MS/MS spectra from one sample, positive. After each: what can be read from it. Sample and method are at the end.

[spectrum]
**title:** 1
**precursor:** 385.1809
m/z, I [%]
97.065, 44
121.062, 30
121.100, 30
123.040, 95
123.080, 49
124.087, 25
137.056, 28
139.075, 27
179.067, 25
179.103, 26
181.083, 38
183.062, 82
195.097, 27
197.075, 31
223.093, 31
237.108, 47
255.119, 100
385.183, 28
No confident formula. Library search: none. Elutes at 10.4 min.

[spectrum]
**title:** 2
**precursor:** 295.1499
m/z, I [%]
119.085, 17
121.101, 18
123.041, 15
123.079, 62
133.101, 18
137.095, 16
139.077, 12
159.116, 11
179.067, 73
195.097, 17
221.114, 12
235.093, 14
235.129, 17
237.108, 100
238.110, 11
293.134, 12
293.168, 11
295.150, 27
Best ion formula, uncertain: C14H24NaO5+. This scan alone may not settle the call. Elutes at 10.5 min.
Fragment ions: m/z 121.101 C9H13+; m/z 133.101 C10H13+; m/z 139.077 C8H11O2+; m/z 179.067 C8H12NaO3+; m/z 195.097 C9H16NaO3+; m/z 221.114 C11H18NaO3+ (C3H6O2 lost); m/z 235.093 C11H16NaO4+ (C3H8O lost); m/z 235.129 C12H20NaO3+ (C2H4O2 lost); m/z 237.108 C11H18NaO4+ (C3H6O lost); m/z 295.150 precursor

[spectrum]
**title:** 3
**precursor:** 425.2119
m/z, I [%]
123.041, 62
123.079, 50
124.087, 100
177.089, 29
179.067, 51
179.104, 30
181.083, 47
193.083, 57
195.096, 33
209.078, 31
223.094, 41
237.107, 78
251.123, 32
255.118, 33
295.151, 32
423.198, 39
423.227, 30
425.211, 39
Ion C20H34NaO8+, likely [M+Na]+ of C20H34O8; structure open. This scan alone may not settle the call. Elutes at 10.5 min.
Fragment ions: m/z 179.067 C8H12NaO3+; m/z 181.083 C8H14NaO3+; m/z 193.083 C9H14NaO3+; m/z 209.078 C9H14NaO4+; m/z 223.094 C10H16NaO4+; m/z 237.107 C11H18NaO4+; m/z 251.123 C12H20NaO4+; m/z 255.118 C11H20NaO5+; m/z 425.211 precursor

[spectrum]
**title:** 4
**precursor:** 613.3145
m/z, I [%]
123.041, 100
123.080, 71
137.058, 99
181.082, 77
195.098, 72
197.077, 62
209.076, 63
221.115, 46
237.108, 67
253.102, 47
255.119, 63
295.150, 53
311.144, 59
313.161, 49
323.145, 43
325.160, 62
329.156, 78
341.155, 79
Candidate ion formulas, none certain: C36H46NaO7+ 0.08. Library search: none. Elutes at 10.6 min.

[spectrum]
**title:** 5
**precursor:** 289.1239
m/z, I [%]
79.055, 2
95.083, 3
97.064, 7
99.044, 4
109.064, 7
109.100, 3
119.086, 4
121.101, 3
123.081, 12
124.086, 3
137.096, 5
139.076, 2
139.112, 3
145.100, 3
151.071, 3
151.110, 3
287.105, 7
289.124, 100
Small ions: 119.086 C9H11+, 79.055 C6H7+. No confident formula. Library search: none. Elutes at 10.6 min.

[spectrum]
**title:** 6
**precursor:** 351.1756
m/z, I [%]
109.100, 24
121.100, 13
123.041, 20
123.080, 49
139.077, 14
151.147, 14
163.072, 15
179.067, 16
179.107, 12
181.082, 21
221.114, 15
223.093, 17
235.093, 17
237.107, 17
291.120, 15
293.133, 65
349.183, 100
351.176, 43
Best ion formula, uncertain: C17H28NaO6+. This scan alone may not settle the call. Elutes at 10.6 min.
Fragment ions: m/z 151.147 C11H19+; m/z 163.072 C8H12NaO2+; m/z 179.067 C8H12NaO3+; m/z 179.107 C11H15O2+; m/z 181.082 C8H14NaO3+; m/z 221.114 C11H18NaO3+; m/z 223.093 C10H16NaO4+; m/z 235.093 C11H16NaO4+; m/z 237.107 C11H18NaO4+; m/z 291.120 C14H20NaO5+ (C3H8O lost); m/z 293.133 C14H22NaO5+ (C3H6O lost); m/z 351.176 precursor

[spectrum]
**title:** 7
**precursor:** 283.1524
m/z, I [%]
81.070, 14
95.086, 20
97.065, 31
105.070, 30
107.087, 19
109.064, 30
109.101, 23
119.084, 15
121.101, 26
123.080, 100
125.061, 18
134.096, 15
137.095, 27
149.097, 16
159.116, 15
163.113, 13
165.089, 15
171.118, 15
[M+H]+ of C15H22O5, probably artemisinin, CC1CCC2C(C)C(=O)OC3OC4(C)CCC1C32OO4. Elutes at 10.6 min.
Possible structures for C15H22O5 [M+H]+ (probability): artemisinin, CC1CCC2C(C)C(=O)OC3OC4(C)CCC1C32OO4 72%; CC1CCC2CC(=O)OC3(C)OC4(C)CCC1C23OO4 5%; CC1CCC23OOC(C)(O2)C2OC3(C1)C(C)C(=O)C2C 4%; CC1COC2OC3(C)CCC4C(C)C(=O)CC1C24OO3 3%; other 16%
Fragment ions: m/z 81.070 C6H9+; m/z 95.086 C7H11+; m/z 97.065 C6H9O+; m/z 105.070 C8H9+; m/z 109.064 C7H9O+; m/z 109.101 C8H13+; m/z 119.084 C9H11+; m/z 121.101 C9H13+; m/z 137.095 C9H13O+; m/z 149.097 C10H13O+; m/z 159.116 C12H15+; m/z 171.118 C13H15+

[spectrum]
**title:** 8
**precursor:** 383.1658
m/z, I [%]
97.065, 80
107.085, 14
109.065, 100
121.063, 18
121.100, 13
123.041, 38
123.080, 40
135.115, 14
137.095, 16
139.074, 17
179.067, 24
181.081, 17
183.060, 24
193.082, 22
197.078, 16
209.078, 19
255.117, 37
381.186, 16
Best ion formula, uncertain: C19H27O8+. The call may need more than this one scan. Elutes at 10.6 min.
Fragment ions: m/z 97.065 C6H9O+; m/z 107.085 C8H11+; m/z 109.065 C7H9O+; m/z 121.100 C9H13+; m/z 137.095 C9H13O+; m/z 139.074 C8H11O2+

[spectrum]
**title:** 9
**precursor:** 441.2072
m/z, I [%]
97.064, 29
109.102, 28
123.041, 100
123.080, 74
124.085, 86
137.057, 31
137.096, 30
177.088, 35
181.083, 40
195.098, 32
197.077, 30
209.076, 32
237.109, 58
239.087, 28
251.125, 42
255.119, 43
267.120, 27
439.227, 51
Small ions: 109.102 C8H13+. No confident formula. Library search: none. Elutes at 10.7 min.

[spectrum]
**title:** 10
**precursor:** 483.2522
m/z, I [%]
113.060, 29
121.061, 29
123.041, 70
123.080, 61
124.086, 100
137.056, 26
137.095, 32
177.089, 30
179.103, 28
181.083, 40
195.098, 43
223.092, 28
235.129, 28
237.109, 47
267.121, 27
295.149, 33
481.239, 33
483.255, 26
No confident formula. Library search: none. Elutes at 10.7 min.

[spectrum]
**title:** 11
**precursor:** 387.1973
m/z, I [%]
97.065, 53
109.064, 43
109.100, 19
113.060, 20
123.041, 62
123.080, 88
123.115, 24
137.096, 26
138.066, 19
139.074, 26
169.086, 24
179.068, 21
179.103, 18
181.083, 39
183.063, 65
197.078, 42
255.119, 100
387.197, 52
Best ion formula, uncertain: C17H32NaO8+. Another ion of the same compound would help confirm this. Elutes at 10.7 min.
Fragment ions: m/z 97.065 C6H9O+; m/z 109.064 C7H9O+; m/z 113.060 C6H9O2+; m/z 137.096 C9H13O+; m/z 169.086 C9H13O3+; m/z 179.068 C8H12NaO3+; m/z 179.103 C9H16NaO2+; m/z 181.083 C8H14NaO3+; m/z 183.063 C7H12NaO4+; m/z 197.078 C8H14NaO4+; m/z 255.119 C11H20NaO5+; m/z 387.197 precursor

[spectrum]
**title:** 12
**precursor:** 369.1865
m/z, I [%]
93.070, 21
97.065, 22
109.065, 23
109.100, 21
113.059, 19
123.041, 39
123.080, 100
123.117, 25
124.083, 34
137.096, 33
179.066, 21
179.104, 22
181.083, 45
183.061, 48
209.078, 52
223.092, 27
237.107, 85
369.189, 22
Ion C17H30NaO7+, likely [M+Na]+ of C17H30O7; structure open. This scan alone may not settle the call. Elutes at 10.7 min.
Fragment ions: m/z 93.070 C7H9+; m/z 97.065 C6H9O+; m/z 109.065 C7H9O+; m/z 113.059 C6H9O2+; m/z 123.117 C9H15+; m/z 137.096 C9H13O+; m/z 179.066 C8H12NaO3+; m/z 179.104 C9H16NaO2+; m/z 181.083 C8H14NaO3+; m/z 183.061 C7H12NaO4+; m/z 209.078 C9H14NaO4+; m/z 223.092 C10H16NaO4+; m/z 237.107 C11H18NaO4+; m/z 369.189 precursor

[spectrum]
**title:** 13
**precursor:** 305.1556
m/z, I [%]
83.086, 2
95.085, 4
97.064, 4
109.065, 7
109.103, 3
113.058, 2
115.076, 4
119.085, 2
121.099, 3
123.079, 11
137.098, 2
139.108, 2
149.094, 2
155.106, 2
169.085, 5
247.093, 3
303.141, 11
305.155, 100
Small ions: 109.103 C8H13+, 83.086 C6H11+. No confident formula. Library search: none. Elutes at 10.7 min.

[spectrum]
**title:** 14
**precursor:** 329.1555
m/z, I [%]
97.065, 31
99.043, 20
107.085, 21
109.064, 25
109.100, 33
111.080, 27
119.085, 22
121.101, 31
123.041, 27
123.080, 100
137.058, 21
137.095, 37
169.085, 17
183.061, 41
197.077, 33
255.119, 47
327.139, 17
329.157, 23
Candidate ion formulas, none certain: C14H26NaO7+ 0.10. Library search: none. Elutes at 10.8 min.

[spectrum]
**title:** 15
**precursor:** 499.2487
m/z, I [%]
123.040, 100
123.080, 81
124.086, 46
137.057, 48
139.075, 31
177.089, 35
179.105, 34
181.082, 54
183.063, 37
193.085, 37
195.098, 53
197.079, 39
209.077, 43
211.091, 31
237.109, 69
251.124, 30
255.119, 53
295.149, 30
Best ion formula, uncertain: C23H40NaO10+. Elutes at 10.8 min.
Fragment ions: m/z 137.057 C6H10NaO2+; m/z 139.075 C8H11O2+; m/z 181.082 C8H14NaO3+; m/z 183.063 C7H12NaO4+; m/z 195.098 C9H16NaO3+; m/z 209.077 C9H14NaO4+; m/z 237.109 C11H18NaO4+; m/z 251.124 C12H20NaO4+; m/z 255.119 C11H20NaO5+; m/z 295.149 C14H24NaO5+

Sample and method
Species: Homo sapiens
Instrument: maXis
Method: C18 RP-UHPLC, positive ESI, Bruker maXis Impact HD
Material: feces (swab extract)
Extract: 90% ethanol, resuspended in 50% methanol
Data set: feeding study
